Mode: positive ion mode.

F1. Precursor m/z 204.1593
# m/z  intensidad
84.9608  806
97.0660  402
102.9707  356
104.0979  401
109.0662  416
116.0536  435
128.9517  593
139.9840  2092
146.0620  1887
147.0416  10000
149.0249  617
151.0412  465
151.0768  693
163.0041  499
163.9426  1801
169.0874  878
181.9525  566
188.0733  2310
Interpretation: Tentative composition C10H22NO3+. This scan alone may not settle the call. Some main peaks are unassigned, so the spectrum may be mixed. Elutes at 1.3 min.

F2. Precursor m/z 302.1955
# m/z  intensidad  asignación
81.0711  446
84.0819  383  C5H10N+
102.0916  2705  C5H12NO+
123.0457  2312
123.1170  2808  C9H15+
135.0445  302
137.0611  434
139.0410  1190
140.1450  1283
145.0507  360  C6H9O4+
147.0458  1580
151.0389  7783  C8H7O3+
152.0441  525
163.0408  539
165.0563  965
181.0510  325
208.8845  302
302.1956  10000  precursor
Interpretation: [M+H]+ of C15H27NO5; best candidate, uncertain: CC1(C)CC(OC(=O)CCC(=O)O)CC(C)(C)N1CCO. This scan alone may not settle the call. Elutes at 1.3 min.
Structure candidates for C15H27NO5 [M+H]+, most likely first: CC1(C)CC(OC(=O)CCC(=O)O)CC(C)(C)N1CCO, p=66%; something else, p=34%

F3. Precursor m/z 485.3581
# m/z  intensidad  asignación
84.0814  588  C5H10N+ tetrahydropyridinium (piperidine type)
102.0917  10000  C5H12NO+
103.0949  646
123.1170  967  C9H15+
128.1069  498  C7H14NO+
184.1695  870  C11H22NO+ (*C1CC(C)(C)N(CCO)C(C)(C)C1)
302.1961  1379  C15H28NO5+ (*OC(=O)CCC(=O)OC1CC(C)(C)N(CCO)C(C)(C)C1)
485.3581  7349  precursor
Interpretation: Likely CC1(C)CC(OC(=O)CCC(=O)OC2CC(C)(C)N(CCO)C(C)(C)C2)CC(C)(C)N1CCO (C26H48N2O6, [M+H]+). Class: Piperidines. Elutes at 1.4 min.
Structure candidates for C26H48N2O6 [M+H]+, most likely first: CC1(C)CC(OC(=O)CCC(=O)OC2CC(C)(C)N(CCO)C(C)(C)C2)CC(C)(C)N1CCO, p=72%; CCON1C(C)(C)CC(OC(=O)CCC(=O)OC2CC(C)(C)N(OCC)C(C)(C)C2)CC1(C)C, p=4%; something else, p=24%

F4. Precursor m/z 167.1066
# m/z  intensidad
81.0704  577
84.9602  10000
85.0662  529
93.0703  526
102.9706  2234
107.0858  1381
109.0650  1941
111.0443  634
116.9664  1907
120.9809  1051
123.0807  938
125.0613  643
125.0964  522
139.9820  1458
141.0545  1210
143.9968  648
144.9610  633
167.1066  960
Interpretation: C10H15O2+; most likely C10H14O2 as [M+H]+. No structure assigned. Some main peaks are unassigned, so the spectrum may be mixed. Elutes at 1.4 min.

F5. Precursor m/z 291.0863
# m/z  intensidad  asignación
87.8838  320
95.0418  326
95.0503  415  C6H7O+
100.0434  314
123.0444  5093  C7H7O2+
137.9783  367
139.0390  10000  C7H7O3+
140.0436  542
142.9599  333
147.0459  1853
151.0770  401
165.0567  2009
179.0718  401
207.0682  623
232.9323  526
259.1147  4082
267.8843  388
291.0887  554  precursor
Interpretation: Likely epicatechin, Oc1cc(O)c2c(c1)OC(c1ccc(O)c(O)c1)C(O)C2 (C15H14O6, [M+H]+). Class: Flavonoids. Elutes at 1.4 min.
Structure candidates for C15H14O6 [M+H]+, most likely first: epicatechin, Oc1cc(O)c2c(c1)OC(c1ccc(O)c(O)c1)C(O)C2, p=81%; Oc1cc(O)c(CC2OC2c2ccc(O)c(O)c2)c(O)c1, p=3%; something else, p=16%

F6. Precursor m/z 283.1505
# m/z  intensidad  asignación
75.9352  65
87.1044  57
89.0602  897  C4H9O2+
95.0508  57
99.0450  61  C5H7O2+
99.0813  53  C6H11O+
133.0862  417  C6H13O3+
135.1184  63
183.1025  62  C10H15O3+
202.1107  372
207.1031  63
209.9653  57
225.1124  104
239.1494  497
265.1473  273
283.1510  10000  precursor
Interpretation: Tentative composition C13H24NaO5+. Elutes at 1.4 min.

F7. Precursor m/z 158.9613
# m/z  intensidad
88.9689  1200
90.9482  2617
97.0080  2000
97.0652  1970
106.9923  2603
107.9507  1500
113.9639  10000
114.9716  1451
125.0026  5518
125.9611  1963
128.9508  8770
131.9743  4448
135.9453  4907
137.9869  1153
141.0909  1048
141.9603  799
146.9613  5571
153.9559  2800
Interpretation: Likely inorganic or metal-containing ion. Elutes at 1.3 min.

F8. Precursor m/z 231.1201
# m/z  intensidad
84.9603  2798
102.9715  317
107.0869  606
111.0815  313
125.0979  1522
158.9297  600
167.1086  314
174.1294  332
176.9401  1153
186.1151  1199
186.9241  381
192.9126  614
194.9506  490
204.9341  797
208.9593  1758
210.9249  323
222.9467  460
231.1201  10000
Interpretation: Ion formula C9H20NaO5+; adduct and structure open. This ion alone may not settle the call. Elutes at 1.3 min.

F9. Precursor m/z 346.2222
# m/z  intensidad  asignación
84.0816  316
92.0725  392
102.0917  9009  C5H12NO+
103.0959  396
123.1184  2583
145.0511  1431
146.1193  2067
180.8987  371
246.1366  689
346.2222  10000  precursor
Interpretation: C17H32NO6+; most likely C17H31NO6 as [M+H]+. No structure assigned. This scan alone may not settle the call. Elutes at 1.4 min.
Structure candidates for C17H31NO6 [M+H]+, most likely first: CC1(C)CC(OC(=O)CCC(=O)OCCO)CC(C)(C)N1CCO (in silico), p=14%; CC1(C)CC(OCCOC(=O)CCC(=O)O)CC(C)(C)N1CCO (in silico), p=5%; something else, p=81%

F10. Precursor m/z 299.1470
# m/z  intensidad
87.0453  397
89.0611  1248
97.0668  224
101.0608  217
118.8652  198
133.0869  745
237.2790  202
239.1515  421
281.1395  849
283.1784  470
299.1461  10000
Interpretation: Tentative composition C13H24NaO6+. This scan alone may not settle the call. Elutes at 1.3 min.

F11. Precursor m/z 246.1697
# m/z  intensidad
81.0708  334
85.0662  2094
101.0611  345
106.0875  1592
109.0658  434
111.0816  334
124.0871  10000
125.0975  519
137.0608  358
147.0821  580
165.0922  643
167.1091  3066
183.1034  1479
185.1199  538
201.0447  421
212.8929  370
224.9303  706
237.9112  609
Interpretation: Ion formula C12H24NO4+; adduct and structure open. This scan alone may not settle the call. Elutes at 1.4 min.

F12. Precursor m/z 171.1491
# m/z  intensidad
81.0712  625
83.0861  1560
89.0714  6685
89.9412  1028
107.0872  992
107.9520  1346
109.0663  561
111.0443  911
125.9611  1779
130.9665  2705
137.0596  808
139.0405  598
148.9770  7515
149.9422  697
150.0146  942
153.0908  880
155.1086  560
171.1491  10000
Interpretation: Tentative composition C9H19N2O+. Elutes at 1.3 min.

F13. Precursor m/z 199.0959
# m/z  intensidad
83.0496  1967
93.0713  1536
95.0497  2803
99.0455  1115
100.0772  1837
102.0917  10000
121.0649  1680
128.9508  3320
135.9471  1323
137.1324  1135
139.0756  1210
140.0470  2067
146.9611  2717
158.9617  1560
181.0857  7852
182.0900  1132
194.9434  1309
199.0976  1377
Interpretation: Ion formula C10H15O4+; adduct and structure open. This scan alone may not settle the call. Elutes at 1.4 min.

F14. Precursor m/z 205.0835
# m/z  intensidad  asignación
84.9608  792
91.0551  531  C7H7+
105.0717  493
116.0541  828
121.0657  600  C8H9O+ loss of C2H5NaO2
146.0615  1149
147.0417  9683  C7H8NaO2+ loss of C3H6O
147.0817  1017  C10H11O+ loss of H3NaO2
149.0249  873
149.0972  1160
163.0048  600
163.1134  578
163.9424  897
165.0913  513  C10H13O2+ loss of HNaO
177.0218  549
178.0514  587
188.0730  1119
205.0833  10000  precursor
Interpretation: Tentative composition C10H14NaO3+. This scan alone may not settle the call. Elutes at 1.3 min.

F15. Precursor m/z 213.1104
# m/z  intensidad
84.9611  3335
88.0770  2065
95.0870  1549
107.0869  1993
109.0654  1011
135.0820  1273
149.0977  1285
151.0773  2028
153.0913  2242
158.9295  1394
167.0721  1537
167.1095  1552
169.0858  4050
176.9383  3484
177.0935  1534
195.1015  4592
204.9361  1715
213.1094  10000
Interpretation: Precursor loses H2O to 195.1015. Elutes at 1.3 min.

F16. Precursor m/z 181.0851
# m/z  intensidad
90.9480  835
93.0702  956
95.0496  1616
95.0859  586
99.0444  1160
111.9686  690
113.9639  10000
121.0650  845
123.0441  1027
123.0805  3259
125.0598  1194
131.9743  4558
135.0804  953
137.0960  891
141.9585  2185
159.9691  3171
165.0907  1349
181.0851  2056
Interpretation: Tentative composition C10H13O3+. Some main peaks are unassigned, so the spectrum may be mixed. Elutes at 1.4 min.

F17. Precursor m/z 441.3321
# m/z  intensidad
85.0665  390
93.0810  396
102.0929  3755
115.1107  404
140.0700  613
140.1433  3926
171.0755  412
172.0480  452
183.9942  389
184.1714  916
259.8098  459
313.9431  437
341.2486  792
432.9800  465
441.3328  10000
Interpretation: Ion formula C24H45N2O5+; adduct and structure open. This scan alone may not settle the call. Elutes at 1.3 min.

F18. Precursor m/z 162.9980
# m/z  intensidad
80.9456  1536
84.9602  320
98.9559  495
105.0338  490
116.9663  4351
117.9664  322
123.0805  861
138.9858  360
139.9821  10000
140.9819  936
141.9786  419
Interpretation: Likely inorganic or metal-containing ion. Elutes at 1.4 min.

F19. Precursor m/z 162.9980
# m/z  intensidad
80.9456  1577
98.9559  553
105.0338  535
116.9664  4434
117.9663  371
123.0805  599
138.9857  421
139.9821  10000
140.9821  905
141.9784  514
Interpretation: Likely inorganic or metal-containing ion. Elutes at 1.3 min.

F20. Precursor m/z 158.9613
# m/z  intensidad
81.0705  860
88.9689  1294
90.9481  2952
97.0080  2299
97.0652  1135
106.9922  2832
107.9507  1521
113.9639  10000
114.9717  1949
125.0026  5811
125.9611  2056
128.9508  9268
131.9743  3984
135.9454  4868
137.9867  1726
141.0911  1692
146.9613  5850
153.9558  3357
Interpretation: Likely inorganic or metal-containing ion. Elutes at 1.4 min.

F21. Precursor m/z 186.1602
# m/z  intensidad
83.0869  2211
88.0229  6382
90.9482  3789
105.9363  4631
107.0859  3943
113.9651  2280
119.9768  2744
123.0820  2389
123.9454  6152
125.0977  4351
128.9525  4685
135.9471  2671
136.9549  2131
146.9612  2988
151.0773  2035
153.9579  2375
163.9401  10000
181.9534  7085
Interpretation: Unassigned. Elutes at 1.3 min.

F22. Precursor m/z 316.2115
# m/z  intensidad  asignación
84.0812  359  C5H10N+
85.0662  352
99.0455  462
102.0929  551
115.0405  512
123.1169  496  C9H15+
159.0651  2040  C7H11O4+
176.0917  2256  C7H14NO4+
216.1228  8931  C10H18NO4+
217.1262  1118
316.2115  10000  precursor
Interpretation: [M+H]+ of C16H29NO5; best candidate, uncertain: COC(=O)CCC(=O)OCCN1C(C)(C)CC(O)CC1(C)C. Elutes at 1.3 min.
Structure candidates for C16H29NO5 [M+H]+, most likely first: COC(=O)CCC(=O)OCCN1C(C)(C)CC(O)CC1(C)C, p=65%; C=C(CC(=O)OC)OOCCN1C(C)(C)CC(O)CC1(C)C, p=6%; COC(=O)CCC(=O)OCCN1C(C)(C)CCC(O)C1(C)C, p=3%; something else, p=26%

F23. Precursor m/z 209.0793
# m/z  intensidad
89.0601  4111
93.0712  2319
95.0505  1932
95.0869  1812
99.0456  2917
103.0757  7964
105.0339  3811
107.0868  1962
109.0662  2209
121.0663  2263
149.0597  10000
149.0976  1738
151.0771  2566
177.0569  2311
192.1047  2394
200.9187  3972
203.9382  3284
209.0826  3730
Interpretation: Tentative composition C9H14NaO4+. This spectrum alone may not be enough to confirm it. Elutes at 1.4 min.

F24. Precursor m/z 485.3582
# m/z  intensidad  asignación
84.0813  591  C5H10N+ tetrahydropyridinium (piperidine type)
102.0917  10000  C5H12NO+
103.0948  529
123.1171  781  C9H15+
128.1072  612  C7H14NO+
184.1695  1926  C11H22NO+ (*C1CC(C)(C)N(CCO)C(C)(C)C1)
302.1953  1279
385.2672  380
485.3581  8384  precursor
Interpretation: Likely CC1(C)CC(OC(=O)CCC(=O)OC2CC(C)(C)N(CCO)C(C)(C)C2)CC(C)(C)N1CCO (C26H48N2O6, [M+H]+). Class: Piperidines. Elutes at 1.3 min.
Structure candidates for C26H48N2O6 [M+H]+, most likely first: CC1(C)CC(OC(=O)CCC(=O)OC2CC(C)(C)N(CCO)C(C)(C)C2)CC(C)(C)N1CCO, p=72%; CCON1C(C)(C)CC(OC(=O)CCC(=O)OC2CC(C)(C)N(OCC)C(C)(C)C2)CC1(C)C, p=4%; something else, p=24%

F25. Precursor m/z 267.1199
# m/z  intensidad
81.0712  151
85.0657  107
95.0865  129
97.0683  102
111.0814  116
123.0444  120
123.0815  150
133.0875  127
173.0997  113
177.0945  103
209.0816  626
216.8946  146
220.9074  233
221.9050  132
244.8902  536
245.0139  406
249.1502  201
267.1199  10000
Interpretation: Tentative composition C12H20NaO5+. This scan alone may not settle the call. Elutes at 1.3 min.

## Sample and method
Listed for the study as a whole: Homo sapiens, environmental samples
Mass spectrometer: Orbitrap (Q-Exactive)
Study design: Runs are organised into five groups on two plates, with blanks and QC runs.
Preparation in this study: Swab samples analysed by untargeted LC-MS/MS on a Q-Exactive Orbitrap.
Material: swab
Repository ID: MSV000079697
